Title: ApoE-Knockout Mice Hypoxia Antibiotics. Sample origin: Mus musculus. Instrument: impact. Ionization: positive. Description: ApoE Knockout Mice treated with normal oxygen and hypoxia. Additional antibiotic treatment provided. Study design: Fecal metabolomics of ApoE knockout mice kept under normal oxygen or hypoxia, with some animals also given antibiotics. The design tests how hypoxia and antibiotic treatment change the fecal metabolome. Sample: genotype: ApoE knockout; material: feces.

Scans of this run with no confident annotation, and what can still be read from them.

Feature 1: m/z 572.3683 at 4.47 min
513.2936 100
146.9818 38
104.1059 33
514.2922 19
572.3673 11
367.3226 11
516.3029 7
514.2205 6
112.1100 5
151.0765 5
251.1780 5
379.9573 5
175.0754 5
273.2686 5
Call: Probably LPC 20:1, C28H56NO7P, as [M+Na]+. Confidence 0.84.
Fragment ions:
  104.1059: C5H14NO+
  146.9818: C2H5NaO4P+
  175.0754: C11H11O2+
  513.2936: C25H47NaO7P+ (loss of C3H9N)
  514.2922: C24H46NNaO7P+ (loss of C4H10)
  516.3029: C24H48NNaO7P+ (loss of C4H8)
  572.3673: precursor

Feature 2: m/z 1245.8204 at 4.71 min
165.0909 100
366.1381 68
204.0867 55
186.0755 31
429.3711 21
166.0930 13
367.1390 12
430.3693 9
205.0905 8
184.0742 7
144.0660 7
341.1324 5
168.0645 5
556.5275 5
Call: Ion formula probably C70H117O18+. Confidence 0.59.
Fragment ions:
  165.0909: C10H13O2+
  341.1324: C27H17+
  366.1381: C29H18+•
  429.3711: C29H49O2+

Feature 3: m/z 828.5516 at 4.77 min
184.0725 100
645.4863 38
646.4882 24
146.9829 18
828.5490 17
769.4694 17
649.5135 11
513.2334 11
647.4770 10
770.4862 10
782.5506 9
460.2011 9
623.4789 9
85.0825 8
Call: Probably PC 40:9, C48H78NO8P, as [M+H]+. Confidence 0.76.
Fragment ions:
  146.9829: C4H4O4P+
  184.0725: C5H15NO4P+
  623.4789: C37H68O5P+
  828.5490: precursor

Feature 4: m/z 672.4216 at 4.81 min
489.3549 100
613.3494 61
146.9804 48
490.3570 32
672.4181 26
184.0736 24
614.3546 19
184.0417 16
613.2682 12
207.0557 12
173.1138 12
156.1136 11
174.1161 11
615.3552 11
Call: Probably PC 25:1;O, C33H64NO9P, as [M+Na]+. Confidence 0.78.
Fragment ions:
  146.9804: C2H5NaO4P+
  613.3494: C30H55NaO9P+ (loss of C3H9N)
  672.4181: precursor

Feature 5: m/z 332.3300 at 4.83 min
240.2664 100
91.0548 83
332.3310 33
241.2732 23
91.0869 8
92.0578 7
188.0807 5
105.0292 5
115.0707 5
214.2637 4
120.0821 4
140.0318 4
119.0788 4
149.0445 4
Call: [M]+ of C23H42N; probably Benzyl-dimethyl-tetradecylammonium, CCCCCCCCCCCCCC[N+](C)(C)Cc1ccccc1 or a near isomer. This scan alone may not settle the call. Confidence 0.90.
Possible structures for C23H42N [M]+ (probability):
  Benzyl-dimethyl-tetradecylammonium, CCCCCCCCCCCCCC[N+](C)(C)Cc1ccccc1 90%
  something else 10%
Fragment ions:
  91.0548: C7H7+
  240.2664: C16H34N+ (loss of C7H8)
  332.3310: precursor

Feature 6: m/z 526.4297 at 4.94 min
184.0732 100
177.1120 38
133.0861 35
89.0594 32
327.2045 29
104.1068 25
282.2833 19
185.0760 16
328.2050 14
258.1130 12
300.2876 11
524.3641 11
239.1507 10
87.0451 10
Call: Fragments with one fitting formula: 133.0861 C6H13O3+, 104.1068 C5H14NO+, 89.0594 C4H9O2+. Commonly read as 133.0861 (polyethylene glycol unit), 104.1068 (choline), 89.0594 (polyethylene glycol unit), though other structures fit. No confident formula. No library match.

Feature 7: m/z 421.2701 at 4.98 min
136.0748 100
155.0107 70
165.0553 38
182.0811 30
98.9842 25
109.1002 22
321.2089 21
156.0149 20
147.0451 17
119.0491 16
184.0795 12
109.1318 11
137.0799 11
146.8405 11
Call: Ion formula probably C23H37N2O5+. Likely class: Carboxylic acids and derivatives. Confidence 0.59.
Possible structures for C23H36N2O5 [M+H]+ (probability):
  CCCCCCCCCCCC(=O)NCC(=O)NC(Cc1ccc(O)cc1)C(=O)O (in silico) 12%
  something else 88%
Fragment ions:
  109.1002: C8H13+
  119.0491: C8H7O+
  136.0748: C8H10NO+
  165.0553: C9H9O3+
  182.0811: C9H12NO3+
  321.2089: C22H27NO+•

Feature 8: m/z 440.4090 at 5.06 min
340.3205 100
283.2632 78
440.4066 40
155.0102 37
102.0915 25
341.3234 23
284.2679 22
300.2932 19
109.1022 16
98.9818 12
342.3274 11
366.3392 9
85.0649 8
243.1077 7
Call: Likely formula C27H53NO3 ([M+H]+, ion C27H54NO3+). Confidence 0.77.
Possible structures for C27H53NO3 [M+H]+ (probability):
  CCCCCCCCCCCCCCCC(=O)OCCN1C(C)(C)CC(O)CC1(C)C (in silico) 20%
  something else 80%
Fragment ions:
  85.0649: C5H9O+
  102.0915: C5H12NO+
  283.2632: C18H35O2+
  340.3205: C21H42NO2+
  440.4066: precursor

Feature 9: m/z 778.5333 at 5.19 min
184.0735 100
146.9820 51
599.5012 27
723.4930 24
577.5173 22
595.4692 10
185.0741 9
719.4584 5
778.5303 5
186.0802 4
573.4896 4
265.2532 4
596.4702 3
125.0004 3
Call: [M+H]+ of PC 36:6, C44H76NO8P. This scan alone may not settle the call. Confidence 0.91.
Fragment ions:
  184.0735: C5H15NO4P+
  577.5173: C37H69O4+
  599.5012: C39H67O4+
  719.4584: C41H68O8P+ (loss of C3H9N)
  723.4930: C41H72O8P+ (loss of C3H5N)
  778.5303: precursor

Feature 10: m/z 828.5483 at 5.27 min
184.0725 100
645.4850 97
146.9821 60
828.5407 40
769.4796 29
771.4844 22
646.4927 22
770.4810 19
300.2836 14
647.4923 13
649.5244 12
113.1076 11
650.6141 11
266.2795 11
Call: Ion formula probably C46H80NNaO8P+. Confidence 0.66.
Fragment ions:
  146.9821: C2H5NaO4P+
  649.5244: C38H75NaO4P+
  769.4796: C43H71NaO8P+ (loss of C3H9N)
  770.4810: C43H72NaO8P+•
  771.4844: C42H71NNaO8P+•
  828.5407: precursor

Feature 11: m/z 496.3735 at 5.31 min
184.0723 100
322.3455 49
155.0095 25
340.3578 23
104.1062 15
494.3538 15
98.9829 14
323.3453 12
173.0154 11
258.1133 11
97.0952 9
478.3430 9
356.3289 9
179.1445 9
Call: Probably LPE O-20:0, C25H54NO6P, as [M+H]+. Confidence 0.78.
Fragment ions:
  98.9829: H4O4P+
  104.1062: C5H14NO+
  155.0095: C3H8O5P+
  184.0723: C5H15NO4P+
  322.3455: C22H44N+
  340.3578: C22H46NO+

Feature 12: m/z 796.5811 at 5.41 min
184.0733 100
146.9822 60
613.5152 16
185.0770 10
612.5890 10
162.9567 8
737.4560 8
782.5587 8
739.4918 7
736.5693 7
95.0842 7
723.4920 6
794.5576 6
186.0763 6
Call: Ion formula probably C45H83NO8P+.
Fragment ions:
  95.0842: C7H11+
  184.0733: C5H15NO4P+
  612.5890: C38H78NO4+
  613.5152: C40H69O4+
  723.4920: C41H72O8P+ (loss of C4H11N)

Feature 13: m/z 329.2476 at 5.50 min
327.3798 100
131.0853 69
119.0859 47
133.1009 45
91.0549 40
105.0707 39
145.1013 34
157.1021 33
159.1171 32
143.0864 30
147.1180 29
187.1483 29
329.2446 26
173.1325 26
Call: A weak lead: FA 22:6, C22H32O2, [M+H]+. Confidence 0.55.
Fragment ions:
  91.0549: C7H7+
  105.0707: C8H9+
  119.0859: C9H11+
  131.0853: C10H11+
  133.1009: C10H13+
  145.1013: C11H13+
  159.1171: C12H15+
  173.1325: C13H17+
  187.1483: C14H19+
  329.2446: precursor

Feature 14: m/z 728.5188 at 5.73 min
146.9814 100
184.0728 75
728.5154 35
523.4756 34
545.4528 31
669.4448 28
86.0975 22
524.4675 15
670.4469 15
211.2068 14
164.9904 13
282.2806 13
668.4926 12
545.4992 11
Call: Likely formula C38H76NO8P ([M+Na]+, ion C38H76NNaO8P+). Likely class: Glycerophospholipids. Confidence 0.71.
Fragment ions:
  146.9814: C2H5NaO4P+
  523.4756: C36H61NO+•
  524.4675: C32H62NO4+
  668.4926: C36H72NNaO6P+ (loss of C2H4O2)
  669.4448: C35H67NaO8P+ (loss of C3H9N)
  728.5154: precursor

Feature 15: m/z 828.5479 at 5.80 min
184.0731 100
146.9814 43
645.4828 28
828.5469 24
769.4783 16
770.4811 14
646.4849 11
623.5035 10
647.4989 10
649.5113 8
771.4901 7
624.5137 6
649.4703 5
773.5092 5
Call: Ion formula probably C48H79NO8P+. Confidence 0.56.
Fragment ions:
  184.0731: C5H15NO4P+
  769.4783: C45H70O8P+ (loss of C3H9N)
  770.4811: C45H71O8P+•
  771.4901: C45H72O8P+ (loss of C3H7N)
  773.5092: C45H74O8P+ (loss of C3H5N)
  828.5469: precursor

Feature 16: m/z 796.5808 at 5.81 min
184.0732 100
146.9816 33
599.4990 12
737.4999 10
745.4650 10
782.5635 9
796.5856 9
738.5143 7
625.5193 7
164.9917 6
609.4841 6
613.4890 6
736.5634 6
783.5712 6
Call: Likely formula C45H82NO8P ([M+H]+, ion C45H83NO8P+). Likely class: Glycerophospholipids. Confidence 0.84.
Fragment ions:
  184.0732: C5H15NO4P+
  599.4990: C39H67O4+
  609.4841: C33H70O7P+
  736.5634: C43H79NO6P+ (loss of C2H4O2)
  782.5635: C44H81NO8P+ (loss of CH2)
  796.5856: precursor

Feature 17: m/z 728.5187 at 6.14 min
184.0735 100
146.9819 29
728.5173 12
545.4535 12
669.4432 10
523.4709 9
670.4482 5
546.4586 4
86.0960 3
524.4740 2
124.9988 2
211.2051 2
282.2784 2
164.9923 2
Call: Ion formula probably C38H76NNaO8P+. Likely class: Glycerophospholipids. Confidence 0.87.
Fragment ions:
  146.9819: C2H5NaO4P+
  669.4432: C35H67NaO8P+ (loss of C3H9N)
  728.5173: precursor

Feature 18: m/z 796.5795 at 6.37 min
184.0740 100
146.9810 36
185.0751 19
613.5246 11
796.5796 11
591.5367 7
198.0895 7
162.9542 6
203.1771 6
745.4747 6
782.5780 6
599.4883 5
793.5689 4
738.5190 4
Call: Ion formula probably C45H83NO8P+.

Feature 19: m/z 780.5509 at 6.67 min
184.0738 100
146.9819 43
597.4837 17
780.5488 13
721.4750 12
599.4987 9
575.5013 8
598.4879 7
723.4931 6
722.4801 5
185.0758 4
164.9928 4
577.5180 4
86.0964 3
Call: Ion formula probably C42H80NNaO8P+. Confidence 0.62.
Fragment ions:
  146.9819: C2H5NaO4P+
  164.9928: C2H7NaO5P+
  721.4750: C39H71NaO8P+ (loss of C3H9N)
  723.4931: C39H73NaO8P+ (loss of C3H7N)
  780.5488: precursor

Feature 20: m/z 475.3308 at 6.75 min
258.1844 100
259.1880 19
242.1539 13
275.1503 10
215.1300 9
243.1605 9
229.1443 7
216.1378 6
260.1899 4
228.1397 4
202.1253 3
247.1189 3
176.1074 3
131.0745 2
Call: Ion formula probably C31H43N2O2+. This scan alone may not settle the call. Confidence 0.71.
Fragment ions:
  216.1378: C14H18NO+
  242.1539: C16H20NO+
  258.1844: C17H24NO+

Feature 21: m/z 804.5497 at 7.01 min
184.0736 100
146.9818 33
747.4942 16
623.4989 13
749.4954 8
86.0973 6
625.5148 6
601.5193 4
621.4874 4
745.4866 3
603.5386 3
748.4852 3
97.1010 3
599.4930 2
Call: Probably PC 38:7, C46H78NO8P, as [M+H]+. This scan alone may not settle the call. Confidence 0.81.
Fragment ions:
  86.0973: C5H12N+
  184.0736: C5H15NO4P+
  601.5193: C39H69O4+
  747.4942: C43H72O8P+ (loss of C3H7N)

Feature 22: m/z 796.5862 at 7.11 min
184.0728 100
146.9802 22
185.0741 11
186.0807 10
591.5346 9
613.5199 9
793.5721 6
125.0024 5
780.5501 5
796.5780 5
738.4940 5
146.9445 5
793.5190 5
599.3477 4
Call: Likely formula C45H82NO8P ([M+H]+, ion C45H83NO8P+). Likely class: Glycerophospholipids. Confidence 0.91.
Fragment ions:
  184.0728: C5H15NO4P+
  591.5346: C38H71O4+
  780.5501: C44H79NO8P+ (loss of CH4)

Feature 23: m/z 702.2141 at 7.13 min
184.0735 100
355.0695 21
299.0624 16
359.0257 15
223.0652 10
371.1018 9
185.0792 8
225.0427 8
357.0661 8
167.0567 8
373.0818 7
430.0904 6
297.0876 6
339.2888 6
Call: Reads as siloxane background ion. Confidence 0.95.

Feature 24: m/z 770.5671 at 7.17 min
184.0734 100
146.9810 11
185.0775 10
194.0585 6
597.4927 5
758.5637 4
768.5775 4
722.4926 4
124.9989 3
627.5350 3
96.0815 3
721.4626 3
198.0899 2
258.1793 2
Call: Likely formula C43H80NO8P ([M+H]+, ion C43H81NO8P+). Likely class: Glycerophospholipids. Confidence 0.84.
Fragment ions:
  184.0734: C5H15NO4P+

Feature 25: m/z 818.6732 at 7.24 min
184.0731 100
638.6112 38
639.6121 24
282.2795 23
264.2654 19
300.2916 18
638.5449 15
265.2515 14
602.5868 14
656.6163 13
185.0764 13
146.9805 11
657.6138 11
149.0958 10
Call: Neutral losses: C6H10O5 to 656.6163, C6H12O6 to 638.6112. No confident formula. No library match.

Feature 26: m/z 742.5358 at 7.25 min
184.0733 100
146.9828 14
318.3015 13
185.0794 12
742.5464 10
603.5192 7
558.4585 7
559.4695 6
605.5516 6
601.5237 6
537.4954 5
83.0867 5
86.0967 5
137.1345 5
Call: Ion formula probably C41H77NO8P+. Likely class: Glycerophospholipids. Confidence 0.89.
Fragment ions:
  86.0967: C5H12N+
  146.9828: C4H4O4P+
  184.0733: C5H15NO4P+
  318.3015: C18H40NO3+
  559.4695: C36H63O4+
  605.5516: C39H73O4+

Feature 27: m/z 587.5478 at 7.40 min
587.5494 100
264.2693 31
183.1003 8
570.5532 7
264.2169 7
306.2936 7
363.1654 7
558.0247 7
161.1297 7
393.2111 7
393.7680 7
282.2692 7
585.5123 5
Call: Ion formula probably C36H72N2NaO2+. This ion alone may not settle the call.

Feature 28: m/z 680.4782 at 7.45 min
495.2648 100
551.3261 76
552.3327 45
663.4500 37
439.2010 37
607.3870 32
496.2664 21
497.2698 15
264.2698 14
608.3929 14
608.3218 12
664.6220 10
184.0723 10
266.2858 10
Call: [M+NH4]+ of C42H63O4P, probably Tris(2,4-di-tert-butylphenyl)phosphate, CC(C)(C)c1ccc(OP(=O)(Oc2ccc(C(C)(C)C)cc2C(C)(C)C)Oc2ccc(C(C)(C)C)cc2C(C)(C)C)c(C(C)(C)C)c1. Likely class: Organic phosphoric acids and derivatives. Confidence 0.75.
Possible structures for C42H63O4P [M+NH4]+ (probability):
  Tris(2,4-di-tert-butylphenyl)phosphate, CC(C)(C)c1ccc(OP(=O)(Oc2ccc(C(C)(C)C)cc2C(C)(C)C)Oc2ccc(C(C)(C)C)cc2C(C)(C)C)c(C(C)(C)C)c1 75%
  something else 25%
Fragment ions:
  184.0723: C5H15NO4P+
  264.2698: C18H34N+
  439.2010: C26H32O4P+
  495.2648: C30H40O4P+
  551.3261: C34H48O4P+
  552.3327: C34H49O4P+•
  607.3870: C38H56O4P+ (loss of C4H11N)
  663.4500: C42H64O4P+ (loss of NH3)

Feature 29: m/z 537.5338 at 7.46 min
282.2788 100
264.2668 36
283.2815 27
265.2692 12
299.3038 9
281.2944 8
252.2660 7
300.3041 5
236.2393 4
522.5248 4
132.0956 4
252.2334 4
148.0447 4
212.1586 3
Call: Ion formula probably C34H69N2O2+. Confidence 0.63.
Possible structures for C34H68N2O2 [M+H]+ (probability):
  N-[2-(hexadecanoylamino)ethyl]hexadecanamide, CCCCCCCCCCCCCCCC(=O)NCCNC(=O)CCCCCCCCCCCCCCC 33%
  N-(2-aminoethyl)-N-hexadecanoylhexadecanamide, CCCCCCCCCCCCCCCC(=O)N(CCN)C(=O)CCCCCCCCCCCCCCC 4%
  something else 63%
Fragment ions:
  252.2660: C17H34N+
  264.2668: C18H34N+
  281.2944: C18H37N2+
  282.2788: C18H36NO+
  299.3038: C18H39N2O+
